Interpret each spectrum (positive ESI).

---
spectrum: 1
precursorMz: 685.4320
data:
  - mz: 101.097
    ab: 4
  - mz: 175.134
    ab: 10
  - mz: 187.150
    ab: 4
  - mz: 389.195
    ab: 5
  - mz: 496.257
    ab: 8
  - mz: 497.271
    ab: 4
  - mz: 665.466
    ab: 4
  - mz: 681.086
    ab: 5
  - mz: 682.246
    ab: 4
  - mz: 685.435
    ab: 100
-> Best ion formula, uncertain: C42H63NaO4P+. This ion alone may not settle the call. RT = 8.8 min

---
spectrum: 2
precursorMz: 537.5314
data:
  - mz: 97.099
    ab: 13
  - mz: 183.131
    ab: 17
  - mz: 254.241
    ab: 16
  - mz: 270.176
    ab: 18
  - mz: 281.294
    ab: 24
    assignment: "C18H37N2+"
  - mz: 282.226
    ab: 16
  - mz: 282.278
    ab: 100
    assignment: "C18H36NO+"
  - mz: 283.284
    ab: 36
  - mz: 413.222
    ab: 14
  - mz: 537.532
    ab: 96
    assignment: "precursor"
-> Best ion formula, uncertain: C34H69N2O2+. This scan alone may not settle the call. (p = 0.72). RT = 8.9 min.
Ranked candidates for C34H68N2O2 [M+H]+: N-[2-(hexadecanoylamino)ethyl]hexadecanamide, CCCCCCCCCCCCCCCC(=O)NCCNC(=O)CCCCCCCCCCCCCCC, p=24%; 2-hexyl-N-[2-(2-hexyldecanoylamino)ethyl]decanamide, CCCCCCCCC(CCCCCC)C(=O)NCCNC(=O)C(CCCCCC)CCCCCCCC, p=3%; other, p=73%

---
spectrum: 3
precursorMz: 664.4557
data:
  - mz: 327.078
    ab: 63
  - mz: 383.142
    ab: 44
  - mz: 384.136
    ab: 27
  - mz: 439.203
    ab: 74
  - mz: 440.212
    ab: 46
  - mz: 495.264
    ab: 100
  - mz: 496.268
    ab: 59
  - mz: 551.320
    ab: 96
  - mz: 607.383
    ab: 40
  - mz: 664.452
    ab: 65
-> Best ion formula, uncertain: C42H64O4P+. The selected precursor is its M+1 isotope peak. RT = 8.9 min

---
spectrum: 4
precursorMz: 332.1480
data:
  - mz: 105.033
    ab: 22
    assignment: "C7H5O+"
  - mz: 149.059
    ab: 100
    assignment: "C9H9O2+"
  - mz: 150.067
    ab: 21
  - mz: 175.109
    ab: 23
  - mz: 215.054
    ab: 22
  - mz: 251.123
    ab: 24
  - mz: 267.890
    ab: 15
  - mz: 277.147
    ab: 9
    assignment: "C16H21O4+ (C2HNO lost)"
  - mz: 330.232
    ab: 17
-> Best ion formula, uncertain: C18H22NO5+. This scan alone may not settle the call. (p = 0.69). RT = 9.1 min

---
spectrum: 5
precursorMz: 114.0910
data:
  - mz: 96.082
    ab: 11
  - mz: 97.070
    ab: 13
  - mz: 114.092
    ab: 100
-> The ion is C6H12NO+. This scan alone may not settle the call. RT = 9.1 min

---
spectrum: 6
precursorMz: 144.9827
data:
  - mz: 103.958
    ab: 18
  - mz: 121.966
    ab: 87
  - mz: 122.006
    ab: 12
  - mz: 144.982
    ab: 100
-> Best ion formula, uncertain: C5H2N2NaS+. This scan alone may not settle the call. Much of the strong signal is not assigned to this ion. RT = 9.1 min

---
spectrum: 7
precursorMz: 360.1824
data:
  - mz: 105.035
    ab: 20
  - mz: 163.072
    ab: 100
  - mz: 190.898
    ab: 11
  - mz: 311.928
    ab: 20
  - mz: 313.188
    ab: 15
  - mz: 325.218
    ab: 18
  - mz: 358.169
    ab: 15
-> Best ion formula, uncertain: C20H26NO5+. This scan alone may not settle the call. Much of the strong signal is not assigned to this ion. RT = 9.2 min

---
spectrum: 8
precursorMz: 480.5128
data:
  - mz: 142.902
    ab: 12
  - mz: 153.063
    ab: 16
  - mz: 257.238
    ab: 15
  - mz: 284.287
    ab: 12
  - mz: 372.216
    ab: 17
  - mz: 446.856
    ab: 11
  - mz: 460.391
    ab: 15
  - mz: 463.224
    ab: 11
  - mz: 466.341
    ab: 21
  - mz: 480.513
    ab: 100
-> Best ion formula, uncertain: C32H66NO+. This scan alone may not settle the call. Much of the strong signal is not assigned to this ion. RT = 9.3 min

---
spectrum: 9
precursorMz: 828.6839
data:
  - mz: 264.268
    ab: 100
    assignment: "C18H34N+"
  - mz: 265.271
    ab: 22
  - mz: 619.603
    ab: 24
    assignment: "C41H79O3+"
  - mz: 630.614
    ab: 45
    assignment: "C42H80NO2+"
  - mz: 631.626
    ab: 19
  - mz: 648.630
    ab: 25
    assignment: "C42H82NO3+"
  - mz: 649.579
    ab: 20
    assignment: "C41H77O5+"
  - mz: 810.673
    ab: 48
    assignment: "C48H92NO8+ (H2O lost)"
  - mz: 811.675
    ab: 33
    assignment: "C48H91O9+ (NH3 lost)"
  - mz: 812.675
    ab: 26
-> Tentatively the lipid HexCer 42:1;O3 (C48H93NO9, [M+H]+). (p = 0.58). RT = 9.4 min

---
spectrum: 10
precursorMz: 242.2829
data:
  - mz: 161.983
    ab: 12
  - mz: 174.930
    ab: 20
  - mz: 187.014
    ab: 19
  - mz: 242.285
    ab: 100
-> Best ion formula, uncertain: C16H36N+. RT = 10.0 min

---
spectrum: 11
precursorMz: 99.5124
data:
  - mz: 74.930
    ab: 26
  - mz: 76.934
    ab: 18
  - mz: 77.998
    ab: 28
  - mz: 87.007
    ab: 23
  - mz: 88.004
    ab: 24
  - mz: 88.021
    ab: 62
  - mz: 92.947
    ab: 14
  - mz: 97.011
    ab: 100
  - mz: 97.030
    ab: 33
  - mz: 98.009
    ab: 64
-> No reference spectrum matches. No formula scored well. RT = 10.0 min

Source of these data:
Source given for the study: Homo sapiens
Mass spectrometer: maXis
Study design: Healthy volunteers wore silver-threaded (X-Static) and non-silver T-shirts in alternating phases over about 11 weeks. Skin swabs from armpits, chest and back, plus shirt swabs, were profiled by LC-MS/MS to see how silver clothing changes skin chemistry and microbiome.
This injection: method: reverse phase C18, positive ESI, Maxis Impact II; material: shirt swab; time: Week 11
Study: Lululemon clothes study
Keywords: clothes, beauty
MassIVE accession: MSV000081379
